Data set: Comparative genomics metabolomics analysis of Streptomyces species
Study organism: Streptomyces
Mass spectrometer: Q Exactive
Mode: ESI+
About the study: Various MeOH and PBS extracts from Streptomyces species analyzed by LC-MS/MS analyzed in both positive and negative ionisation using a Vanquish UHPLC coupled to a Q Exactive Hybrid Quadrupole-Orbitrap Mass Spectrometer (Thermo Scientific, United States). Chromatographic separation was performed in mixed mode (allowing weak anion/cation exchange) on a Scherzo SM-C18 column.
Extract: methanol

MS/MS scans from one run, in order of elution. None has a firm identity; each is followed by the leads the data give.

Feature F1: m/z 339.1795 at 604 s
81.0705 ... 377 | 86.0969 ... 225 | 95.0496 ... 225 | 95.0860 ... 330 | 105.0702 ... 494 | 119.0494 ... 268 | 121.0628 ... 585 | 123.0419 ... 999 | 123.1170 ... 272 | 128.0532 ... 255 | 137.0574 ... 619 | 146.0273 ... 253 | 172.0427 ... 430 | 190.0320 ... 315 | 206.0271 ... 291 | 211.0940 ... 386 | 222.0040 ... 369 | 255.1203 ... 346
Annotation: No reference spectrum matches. Formula: undetermined. Fragments with one fitting formula: 123.1170 C9H15+, 105.0702 C8H9+, 95.0860 C7H11+, 95.0496 C6H7O+, 86.0969 C5H12N+, 81.0705 C6H9+. Often a marker: 86.0969 (leucine or isoleucine immonium); isomers are possible.

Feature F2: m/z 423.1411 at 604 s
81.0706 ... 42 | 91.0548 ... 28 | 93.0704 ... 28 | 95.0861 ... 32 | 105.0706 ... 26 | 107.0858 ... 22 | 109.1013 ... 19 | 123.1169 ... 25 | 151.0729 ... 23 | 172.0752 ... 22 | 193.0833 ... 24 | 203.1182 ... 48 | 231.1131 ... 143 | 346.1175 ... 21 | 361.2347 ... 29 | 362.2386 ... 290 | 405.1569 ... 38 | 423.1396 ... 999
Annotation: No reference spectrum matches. Formula: undetermined. Fragments with one fitting formula: 123.1169 C9H15+, 109.1013 C8H13+, 107.0858 C8H11+, 105.0706 C8H9+, 95.0861 C7H11+, 93.0704 C7H9+, 91.0548 C7H7+, 81.0706 C6H9+.

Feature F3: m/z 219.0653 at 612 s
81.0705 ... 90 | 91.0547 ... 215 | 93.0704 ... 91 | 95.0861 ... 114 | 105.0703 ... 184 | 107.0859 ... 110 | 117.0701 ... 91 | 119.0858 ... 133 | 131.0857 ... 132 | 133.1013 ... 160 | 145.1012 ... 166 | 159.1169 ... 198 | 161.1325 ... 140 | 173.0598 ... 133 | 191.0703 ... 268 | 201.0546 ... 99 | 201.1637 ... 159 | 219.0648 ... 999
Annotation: Ion formula C12H11O4+; adduct and structure open.

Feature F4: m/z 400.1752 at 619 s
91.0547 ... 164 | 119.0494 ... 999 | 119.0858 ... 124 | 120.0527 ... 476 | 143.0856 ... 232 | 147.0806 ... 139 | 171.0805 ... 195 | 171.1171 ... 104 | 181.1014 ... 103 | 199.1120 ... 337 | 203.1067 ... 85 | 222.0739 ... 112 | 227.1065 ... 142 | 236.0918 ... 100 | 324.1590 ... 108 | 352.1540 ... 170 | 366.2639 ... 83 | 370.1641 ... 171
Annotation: Best ion formula, uncertain: C22H26NO6+.
Fragment ions: 91.0547 = C7H7+ | 119.0494 = C8H7O+ | 119.0858 = C9H11+ | 143.0856 = C11H11+ | 147.0806 = C10H11O+ | 171.0805 = C12H11O+ | 171.1171 = C13H15+ | 181.1014 = C14H13+ | 199.1120 = C14H15O+ | 203.1067 = C13H15O2+ | 227.1065 = C15H15O2+ | 236.0918 = C12H14NO4+

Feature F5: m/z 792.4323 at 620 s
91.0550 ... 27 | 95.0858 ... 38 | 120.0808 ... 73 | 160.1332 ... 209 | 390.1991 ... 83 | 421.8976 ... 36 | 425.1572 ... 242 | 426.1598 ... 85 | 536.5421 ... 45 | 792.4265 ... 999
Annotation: Best ion formula, uncertain: C41H58N7O9+. A better scan would help confirm this.
Fragment ions: 91.0550 = C7H7+ | 95.0858 = C7H11+ | 120.0808 = C8H10N+ | 160.1332 = C8H18NO2+ | 390.1991 = C15H28N5O7+ | 792.4265 = precursor

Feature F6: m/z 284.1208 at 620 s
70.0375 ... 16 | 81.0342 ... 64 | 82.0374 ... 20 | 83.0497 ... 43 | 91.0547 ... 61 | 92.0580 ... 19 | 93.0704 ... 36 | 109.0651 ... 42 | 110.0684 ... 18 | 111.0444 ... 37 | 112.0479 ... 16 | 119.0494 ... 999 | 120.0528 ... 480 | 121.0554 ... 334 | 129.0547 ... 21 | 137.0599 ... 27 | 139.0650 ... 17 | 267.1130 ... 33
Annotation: Likely formula C14H18O6 ([M+H]+, ion C14H19O6+). What was isolated is the M+1 isotope of that ion.

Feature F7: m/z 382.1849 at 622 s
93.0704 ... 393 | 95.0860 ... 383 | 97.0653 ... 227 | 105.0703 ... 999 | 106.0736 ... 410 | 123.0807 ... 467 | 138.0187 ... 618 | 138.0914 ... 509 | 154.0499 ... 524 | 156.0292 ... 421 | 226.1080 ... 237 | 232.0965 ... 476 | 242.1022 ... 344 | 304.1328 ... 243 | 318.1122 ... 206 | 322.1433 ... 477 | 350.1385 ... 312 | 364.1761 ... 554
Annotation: Likely formula C19H27NO7 ([M+H]+, ion C19H28NO7+).
Fragment ions: 93.0704 = C7H9+ | 95.0860 = C7H11+ | 97.0653 = C6H9O+ | 105.0703 = C8H9+ | 123.0807 = C8H11O+ | 138.0187 = C6H4NO3+ | 138.0914 = C8H12NO+ | 154.0499 = C7H8NO3+ | 156.0292 = C6H6NO4+ | 226.1080 = C11H16NO4+ | 232.0965 = C13H14NO3+ | 242.1022 = C11H16NO5+ | 364.1761 = C19H26NO6+ (H2O lost)

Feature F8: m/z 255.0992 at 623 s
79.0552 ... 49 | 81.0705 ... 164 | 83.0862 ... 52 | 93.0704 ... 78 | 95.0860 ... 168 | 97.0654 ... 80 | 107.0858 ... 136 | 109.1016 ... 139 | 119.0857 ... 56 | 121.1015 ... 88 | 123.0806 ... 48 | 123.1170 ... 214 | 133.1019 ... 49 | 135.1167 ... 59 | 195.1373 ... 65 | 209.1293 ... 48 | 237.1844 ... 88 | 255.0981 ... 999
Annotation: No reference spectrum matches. Candidate ion formulas, none certain: C9H20O6P+ 0.48; C14H16NaO3+ 0.09. Fragments with one fitting formula: 135.1167 C10H15+, 133.1019 C10H13+, 123.0806 C8H11O+, 121.1015 C9H13+, 119.0857 C9H11+, 109.1016 C8H13+, 107.0858 C8H11+, 97.0654 C6H9O+, 95.0860 C7H11+, 93.0704 C7H9+, 83.0862 C6H11+, 81.0705 C6H9+.

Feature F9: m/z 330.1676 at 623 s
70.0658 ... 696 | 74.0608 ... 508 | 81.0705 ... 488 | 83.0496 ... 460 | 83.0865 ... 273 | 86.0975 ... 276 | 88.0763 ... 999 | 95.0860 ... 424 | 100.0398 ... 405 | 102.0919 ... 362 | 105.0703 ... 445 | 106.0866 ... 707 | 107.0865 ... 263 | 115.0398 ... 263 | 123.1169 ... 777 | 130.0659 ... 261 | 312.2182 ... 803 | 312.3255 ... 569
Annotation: Likely formula C17H25NO4 ([M+Na]+, ion C17H25NNaO4+). This ion alone may not settle the call.
Fragment ions: 70.0658 = C4H8N+ | 74.0608 = C3H8NO+ | 81.0705 = C6H9+ | 83.0496 = C5H7O+ | 83.0865 = C6H11+ | 86.0975 = C5H12N+ | 88.0763 = C4H10NO+ | 95.0860 = C7H11+ | 100.0398 = C4H6NO2+ | 102.0919 = C5H12NO+ | 105.0703 = C8H9+ | 106.0866 = C4H12NO2+ | 107.0865 = C8H11+ | 115.0398 = C5H7O3+ | 123.1169 = C9H15+ | 130.0659 = C9H8N+

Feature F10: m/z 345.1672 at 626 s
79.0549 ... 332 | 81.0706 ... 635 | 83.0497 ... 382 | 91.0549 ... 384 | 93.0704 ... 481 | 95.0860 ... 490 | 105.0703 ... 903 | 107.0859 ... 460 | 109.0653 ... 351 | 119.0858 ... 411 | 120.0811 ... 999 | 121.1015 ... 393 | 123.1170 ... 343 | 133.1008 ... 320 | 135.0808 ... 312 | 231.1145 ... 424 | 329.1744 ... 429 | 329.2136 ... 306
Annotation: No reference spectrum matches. Formula: undetermined. Fragments with one fitting formula: 135.0808 C9H11O+, 123.1170 C9H15+, 121.1015 C9H13+, 120.0811 C8H10N+, 119.0858 C9H11+, 109.0653 C7H9O+, 107.0859 C8H11+, 105.0703 C8H9+, 95.0860 C7H11+, 93.0704 C7H9+, 91.0549 C7H7+, 83.0497 C5H7O+, 81.0706 C6H9+, 79.0549 C6H7+. Often a marker: 120.0811 (phenylalanine immonium), 91.0549 (benzyl or tropylium); isomers are possible.

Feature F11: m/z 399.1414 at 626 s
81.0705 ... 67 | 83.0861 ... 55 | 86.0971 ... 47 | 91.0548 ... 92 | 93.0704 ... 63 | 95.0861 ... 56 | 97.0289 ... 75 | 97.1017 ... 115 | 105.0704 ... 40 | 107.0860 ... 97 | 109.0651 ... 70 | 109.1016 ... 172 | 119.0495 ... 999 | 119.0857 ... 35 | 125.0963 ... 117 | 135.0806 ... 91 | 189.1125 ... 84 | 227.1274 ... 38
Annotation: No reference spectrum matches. Candidate ion formulas, none certain: C20H24NaO7+ 0.43. Fragments with one fitting formula: 135.0806 C9H11O+, 125.0963 C8H13O+, 109.1016 C8H13+, 109.0651 C7H9O+, 107.0860 C8H11+, 97.1017 C7H13+, 97.0289 C5H5O2+, 95.0861 C7H11+, 93.0704 C7H9+, 91.0548 C7H7+, 83.0861 C6H11+, 81.0705 C6H9+.

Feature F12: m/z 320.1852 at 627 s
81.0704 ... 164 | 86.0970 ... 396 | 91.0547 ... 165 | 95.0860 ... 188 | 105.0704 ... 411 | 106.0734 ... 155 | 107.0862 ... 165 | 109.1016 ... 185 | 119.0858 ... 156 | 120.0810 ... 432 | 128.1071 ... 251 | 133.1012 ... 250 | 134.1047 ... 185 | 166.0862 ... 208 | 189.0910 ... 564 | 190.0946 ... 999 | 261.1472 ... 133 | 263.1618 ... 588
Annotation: Likely formula C18H25NO4 ([M+H]+, ion C18H26NO4+). Likely class: Carboxylic acids and derivatives.
Fragment ions: 81.0704 = C6H9+ | 86.0970 = C5H12N+ | 91.0547 = C7H7+ | 95.0860 = C7H11+ | 105.0704 = C8H9+ | 107.0862 = C8H11+ | 109.1016 = C8H13+ | 119.0858 = C9H11+ | 120.0810 = C8H10N+ | 128.1071 = C7H14NO+ | 133.1012 = C10H13+ | 166.0862 = C9H12NO2+ | 189.0910 = C12H13O2+

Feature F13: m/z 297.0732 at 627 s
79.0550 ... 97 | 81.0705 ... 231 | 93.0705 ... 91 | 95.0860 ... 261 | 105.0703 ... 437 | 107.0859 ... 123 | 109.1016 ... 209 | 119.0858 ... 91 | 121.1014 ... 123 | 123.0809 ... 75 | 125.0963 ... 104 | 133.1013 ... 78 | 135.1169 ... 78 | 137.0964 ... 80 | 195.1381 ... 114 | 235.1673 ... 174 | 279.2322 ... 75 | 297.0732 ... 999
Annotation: Likely formula C15H14O5 ([M+Na]+, ion C15H14NaO5+).
Fragment ions: 79.0550 = C6H7+ | 81.0705 = C6H9+ | 93.0705 = C7H9+ | 95.0860 = C7H11+ | 105.0703 = C8H9+ | 107.0859 = C8H11+ | 119.0858 = C9H11+ | 123.0809 = C8H11O+ | 297.0732 = precursor

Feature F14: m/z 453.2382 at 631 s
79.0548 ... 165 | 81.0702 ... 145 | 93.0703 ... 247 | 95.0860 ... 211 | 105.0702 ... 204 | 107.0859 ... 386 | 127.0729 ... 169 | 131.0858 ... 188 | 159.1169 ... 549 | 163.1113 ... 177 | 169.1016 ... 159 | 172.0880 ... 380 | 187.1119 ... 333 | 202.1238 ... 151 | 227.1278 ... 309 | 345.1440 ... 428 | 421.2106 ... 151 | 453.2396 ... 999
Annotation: Ion formula C26H33N2O5+; adduct and structure open. A better scan would help confirm this.
Fragment ions: 79.0548 = C6H7+ | 81.0702 = C6H9+ | 93.0703 = C7H9+ | 95.0860 = C7H11+ | 105.0702 = C8H9+ | 107.0859 = C8H11+ | 131.0858 = C10H11+ | 159.1169 = C12H15+ | 163.1113 = C11H15O+ | 169.1016 = C13H13+ | 172.0880 = C12H12O+• | 187.1119 = C13H15O+ | 202.1238 = C13H16NO+ | 227.1278 = C12H19O4+ | 453.2396 = precursor

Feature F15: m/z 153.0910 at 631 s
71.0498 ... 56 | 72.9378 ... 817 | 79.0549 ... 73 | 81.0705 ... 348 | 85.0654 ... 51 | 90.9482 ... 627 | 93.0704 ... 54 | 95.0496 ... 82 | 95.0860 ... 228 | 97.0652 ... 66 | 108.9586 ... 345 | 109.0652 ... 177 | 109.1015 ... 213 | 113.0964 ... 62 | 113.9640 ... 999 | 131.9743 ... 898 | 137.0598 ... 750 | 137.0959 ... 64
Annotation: Ion formula C9H13O2+; adduct and structure open. Some main peaks are unassigned, so the spectrum may be mixed.

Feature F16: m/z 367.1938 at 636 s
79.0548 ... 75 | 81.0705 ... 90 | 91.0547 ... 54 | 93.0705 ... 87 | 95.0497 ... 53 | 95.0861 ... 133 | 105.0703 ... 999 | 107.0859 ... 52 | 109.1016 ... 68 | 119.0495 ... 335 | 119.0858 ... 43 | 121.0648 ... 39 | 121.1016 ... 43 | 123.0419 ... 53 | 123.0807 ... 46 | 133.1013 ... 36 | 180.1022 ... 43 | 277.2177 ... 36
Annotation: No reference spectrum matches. Candidate ion formulas, none certain: C20H31O4S+ 0.50. Under C20H31O4S+: main product ions: 123.0807 C8H11O+, 121.1016 C9H13+, 119.0858 C9H11+, 119.0495 C8H7O+, 109.1016 C8H13+, 107.0859 C8H11+, 105.0703 C8H9+, 95.0861 C7H11+, 95.0497 C6H7O+, 93.0705 C7H9+, 91.0547 C7H7+, 81.0705 C6H9+, 79.0548 C6H7+.

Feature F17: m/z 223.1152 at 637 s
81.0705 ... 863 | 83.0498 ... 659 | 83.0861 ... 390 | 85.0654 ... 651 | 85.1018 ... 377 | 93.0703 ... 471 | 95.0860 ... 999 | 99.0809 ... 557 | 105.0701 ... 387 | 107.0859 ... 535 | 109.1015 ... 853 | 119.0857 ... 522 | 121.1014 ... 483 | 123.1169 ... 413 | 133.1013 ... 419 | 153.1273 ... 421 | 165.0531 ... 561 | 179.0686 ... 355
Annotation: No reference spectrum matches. Candidate ion formulas, none certain: C13H19OS+ 0.68. Under C13H19OS+: main product ions: 153.1273 C10H17O+, 133.1013 C10H13+, 123.1169 C9H15+, 121.1014 C9H13+, 119.0857 C9H11+, 109.1015 C8H13+, 107.0859 C8H11+, 105.0701 C8H9+, 99.0809 C6H11O+, 95.0860 C7H11+, 93.0703 C7H9+, 85.1018 C6H13+, 85.0654 C5H9O+, 83.0861 C6H11+, 83.0498 C5H7O+, 81.0705 C6H9+.

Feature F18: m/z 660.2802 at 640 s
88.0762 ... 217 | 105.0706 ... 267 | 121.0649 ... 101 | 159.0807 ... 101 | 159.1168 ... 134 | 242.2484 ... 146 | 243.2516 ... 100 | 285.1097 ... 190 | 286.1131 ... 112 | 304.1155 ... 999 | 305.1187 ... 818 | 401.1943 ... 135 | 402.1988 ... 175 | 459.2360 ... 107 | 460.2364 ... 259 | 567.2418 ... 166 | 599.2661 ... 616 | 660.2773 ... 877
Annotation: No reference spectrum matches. Formula: undetermined. Fragments with one fitting formula: 159.1168 C12H15+, 121.0649 C8H9O+, 105.0706 C8H9+, 88.0762 C4H10NO+.

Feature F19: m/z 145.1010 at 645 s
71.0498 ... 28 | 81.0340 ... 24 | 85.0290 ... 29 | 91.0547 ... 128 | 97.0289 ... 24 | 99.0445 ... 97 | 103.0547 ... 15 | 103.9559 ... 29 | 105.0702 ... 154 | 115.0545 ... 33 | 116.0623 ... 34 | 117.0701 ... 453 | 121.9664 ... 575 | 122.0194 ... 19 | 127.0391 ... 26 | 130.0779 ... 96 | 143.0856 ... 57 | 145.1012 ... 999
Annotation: Ion formula C11H13+; adduct and structure open.
Fragment ions: 91.0547 = C7H7+ (C4H6 lost) | 105.0702 = C8H9+ (C3H4 lost) | 115.0545 = C9H7+ (C2H6 lost) | 117.0701 = C9H9+ (C2H4 lost) | 130.0779 = C10H10+• | 145.1012 = precursor

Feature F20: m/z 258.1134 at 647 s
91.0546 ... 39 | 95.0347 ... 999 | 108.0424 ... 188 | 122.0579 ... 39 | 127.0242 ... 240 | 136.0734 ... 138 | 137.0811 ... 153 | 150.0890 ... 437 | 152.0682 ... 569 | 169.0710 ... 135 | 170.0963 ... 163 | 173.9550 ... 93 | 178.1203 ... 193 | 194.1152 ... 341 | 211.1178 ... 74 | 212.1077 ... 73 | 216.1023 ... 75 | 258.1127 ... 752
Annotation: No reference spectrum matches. Candidate ion formulas, none certain: C10H21NNaO3S+ 0.12. Fragments with one fitting formula: 137.0811 C5H13O4+.

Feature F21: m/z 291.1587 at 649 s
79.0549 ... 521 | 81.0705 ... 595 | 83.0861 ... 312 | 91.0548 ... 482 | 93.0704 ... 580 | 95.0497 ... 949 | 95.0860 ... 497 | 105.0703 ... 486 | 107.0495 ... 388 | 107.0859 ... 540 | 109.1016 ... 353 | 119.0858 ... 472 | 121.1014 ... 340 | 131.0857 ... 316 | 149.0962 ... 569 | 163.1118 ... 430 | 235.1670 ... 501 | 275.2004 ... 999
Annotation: Likely formula C17H22O4 ([M+H]+, ion C17H23O4+). A better scan would help confirm this.
Fragment ions: 79.0549 = C6H7+ | 81.0705 = C6H9+ | 83.0861 = C6H11+ | 91.0548 = C7H7+ | 93.0704 = C7H9+ | 95.0497 = C6H7O+ | 95.0860 = C7H11+ | 105.0703 = C8H9+ | 107.0495 = C7H7O+ | 107.0859 = C8H11+ | 109.1016 = C8H13+ | 119.0858 = C9H11+ | 121.1014 = C9H13+ | 131.0857 = C10H11+ | 149.0962 = C10H13O+ | 163.1118 = C11H15O+

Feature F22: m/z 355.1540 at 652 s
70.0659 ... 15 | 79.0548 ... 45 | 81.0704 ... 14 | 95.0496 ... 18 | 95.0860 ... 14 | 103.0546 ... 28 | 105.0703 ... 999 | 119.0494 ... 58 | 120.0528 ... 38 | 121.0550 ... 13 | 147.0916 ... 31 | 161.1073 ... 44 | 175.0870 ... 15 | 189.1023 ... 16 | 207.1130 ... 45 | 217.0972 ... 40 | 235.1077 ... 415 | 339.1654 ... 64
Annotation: Best ion formula, uncertain: C21H23O5+. A better scan would help confirm this.
Possible structures for C21H22O5 [M+H]+ (probability): Cc1ccc(C(=O)OC2COC3COC(c4ccccc4)OC3C2)cc1 9% | Cc1ccc(C2OCC3OC4OC(c5ccc(C)cc5)OC4C3O2)cc1 (in silico) 8% | something else 83%
Fragment ions: 79.0548 = C6H7+ | 105.0703 = C8H9+ | 119.0494 = C8H7O+

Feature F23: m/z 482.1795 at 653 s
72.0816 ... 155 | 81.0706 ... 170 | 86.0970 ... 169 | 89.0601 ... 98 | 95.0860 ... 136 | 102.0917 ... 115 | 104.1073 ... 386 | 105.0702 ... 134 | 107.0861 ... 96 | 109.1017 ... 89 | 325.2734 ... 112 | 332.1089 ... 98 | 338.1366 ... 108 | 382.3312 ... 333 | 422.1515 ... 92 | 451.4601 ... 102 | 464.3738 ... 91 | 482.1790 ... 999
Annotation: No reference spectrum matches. Formula: undetermined. Fragments with one fitting formula: 109.1017 C8H13+, 107.0861 C8H11+, 105.0702 C8H9+, 104.1073 C5H14NO+, 102.0917 C5H12NO+, 95.0860 C7H11+, 89.0601 C4H9O2+, 86.0970 C5H12N+, 81.0706 C6H9+. Often a marker: 104.1073 (choline), 89.0601 (polyethylene glycol unit); isomers are possible.

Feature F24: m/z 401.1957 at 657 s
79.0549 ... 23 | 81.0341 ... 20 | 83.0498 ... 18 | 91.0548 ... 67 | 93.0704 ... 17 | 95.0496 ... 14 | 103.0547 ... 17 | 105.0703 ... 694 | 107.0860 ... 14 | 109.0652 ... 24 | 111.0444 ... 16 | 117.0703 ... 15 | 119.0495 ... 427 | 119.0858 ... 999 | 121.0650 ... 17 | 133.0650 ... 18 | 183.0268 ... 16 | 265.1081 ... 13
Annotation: Tentatively CCc1ccc(C2OC3COC(c4ccc(C)cc4)OC3C(C(O)CO)O2)cc1 or a related isomer (C23H28O6, [M+H]+).
Possible structures for C23H28O6 [M+H]+ (probability): CCc1ccc(C2OC3COC(c4ccc(C)cc4)OC3C(C(O)CO)O2)cc1 18% | CCc1ccc(C2OCC3OC(c4ccc(C)cc4)OC(C(O)CO)C3O2)cc1 13% | Cc1ccc(C2OCC3OC(c4ccc(C)c(C)c4)OC(C(O)CO)C3O2)cc1 10% | Cc1ccc(C2OC3COC(c4ccc(C)c(C)c4)OC3C(C(O)CO)O2)cc1 6% | something else 53%
Fragment ions: 91.0548 = C7H7+ | 105.0703 = C8H9+ | 119.0495 = C8H7O+ | 119.0858 = C9H11+

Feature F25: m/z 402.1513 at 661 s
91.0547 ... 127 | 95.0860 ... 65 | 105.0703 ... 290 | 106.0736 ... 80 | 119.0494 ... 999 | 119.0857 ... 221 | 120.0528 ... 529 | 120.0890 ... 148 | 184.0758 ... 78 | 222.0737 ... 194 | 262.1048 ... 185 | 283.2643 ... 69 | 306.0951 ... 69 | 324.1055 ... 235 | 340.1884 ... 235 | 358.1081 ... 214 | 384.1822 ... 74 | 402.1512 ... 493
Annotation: Best ion formula, uncertain: C19H25NNaO7+. This ion alone may not settle the call.
Fragment ions: 91.0547 = C7H7+ | 95.0860 = C7H11+ | 105.0703 = C8H9+ | 119.0494 = C8H7O+ | 119.0857 = C9H11+ | 184.0758 = C12H10NO+ | 222.0737 = C9H13NNaO4+ | 262.1048 = C12H17NNaO4+ | 306.0951 = C13H17NNaO6+ (C6H8O lost) | 324.1055 = C13H19NNaO7+ (C6H6 lost) | 402.1512 = precursor
